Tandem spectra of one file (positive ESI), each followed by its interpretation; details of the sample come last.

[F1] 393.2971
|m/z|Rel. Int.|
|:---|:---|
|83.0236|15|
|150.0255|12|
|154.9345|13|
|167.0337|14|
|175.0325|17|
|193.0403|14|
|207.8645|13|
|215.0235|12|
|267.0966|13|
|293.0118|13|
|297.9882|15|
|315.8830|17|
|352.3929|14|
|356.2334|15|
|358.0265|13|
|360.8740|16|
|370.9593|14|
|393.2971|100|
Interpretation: Tentative composition C22H42NaO4+. Another ion of the same compound would help confirm this. Much of the strong signal is not assigned to this ion. Eluted at 6.0 min.

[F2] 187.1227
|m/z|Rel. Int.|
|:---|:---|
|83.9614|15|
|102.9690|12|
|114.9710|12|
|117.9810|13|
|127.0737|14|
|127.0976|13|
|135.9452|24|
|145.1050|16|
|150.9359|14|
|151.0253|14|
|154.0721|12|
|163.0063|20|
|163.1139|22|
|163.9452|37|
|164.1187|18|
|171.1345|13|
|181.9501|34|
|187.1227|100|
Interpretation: Unknown. Eluted at 6.1 min.

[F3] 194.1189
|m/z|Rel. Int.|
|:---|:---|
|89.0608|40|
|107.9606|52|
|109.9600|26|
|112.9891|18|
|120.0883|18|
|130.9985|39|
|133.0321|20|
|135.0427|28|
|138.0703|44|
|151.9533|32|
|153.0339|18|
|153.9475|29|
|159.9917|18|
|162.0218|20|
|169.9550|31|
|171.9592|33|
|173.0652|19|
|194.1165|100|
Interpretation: Likely inorganic or metal-containing ion. A better scan would help confirm this. Estimated probability 0.78. Eluted at 6.1 min.

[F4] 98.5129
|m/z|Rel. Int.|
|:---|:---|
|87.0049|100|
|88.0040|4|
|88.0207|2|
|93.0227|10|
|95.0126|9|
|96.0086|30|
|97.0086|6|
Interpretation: Unassigned. Eluted at 5.9 min.

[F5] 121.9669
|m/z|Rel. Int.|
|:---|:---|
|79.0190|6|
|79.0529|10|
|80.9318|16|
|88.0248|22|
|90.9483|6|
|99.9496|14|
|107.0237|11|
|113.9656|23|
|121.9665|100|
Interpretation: Likely inorganic or metal-containing ion. Estimated probability 0.80. Eluted at 6.0 min.

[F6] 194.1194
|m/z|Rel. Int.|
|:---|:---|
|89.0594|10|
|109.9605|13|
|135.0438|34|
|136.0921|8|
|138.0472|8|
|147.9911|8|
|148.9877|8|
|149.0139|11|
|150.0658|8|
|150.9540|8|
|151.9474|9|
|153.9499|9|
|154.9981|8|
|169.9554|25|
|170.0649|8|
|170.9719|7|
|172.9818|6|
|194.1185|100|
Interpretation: Likely inorganic or metal-containing ion. A better scan would help confirm this. Estimated probability 0.78. Eluted at 6.0 min.

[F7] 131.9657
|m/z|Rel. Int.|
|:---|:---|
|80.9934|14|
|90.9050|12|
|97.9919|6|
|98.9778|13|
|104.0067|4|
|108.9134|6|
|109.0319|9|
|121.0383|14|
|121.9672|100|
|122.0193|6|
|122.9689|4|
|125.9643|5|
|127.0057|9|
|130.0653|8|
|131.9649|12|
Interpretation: Likely inorganic or metal-containing ion. A better scan would help confirm this. Estimated probability 0.70. Eluted at 6.0 min.

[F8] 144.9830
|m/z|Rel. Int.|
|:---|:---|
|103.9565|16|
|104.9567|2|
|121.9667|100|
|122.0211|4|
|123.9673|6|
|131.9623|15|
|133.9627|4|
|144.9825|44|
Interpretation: Probably not a sample metabolite as such: chromium adduct ion, CrC2H7NO3+. A better scan would help confirm this. Estimated probability 0.84. Eluted at 5.8 min.

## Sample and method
Mass spectrometer: maXis 4G
Study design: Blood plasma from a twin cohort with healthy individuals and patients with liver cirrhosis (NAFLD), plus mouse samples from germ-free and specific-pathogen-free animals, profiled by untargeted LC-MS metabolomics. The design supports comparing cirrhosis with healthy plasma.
Run details: run type: blank
Title: Nobel twin study blood plasma
Tags: blood, serum, twins, NAFLD, Cirrhosis
Accession: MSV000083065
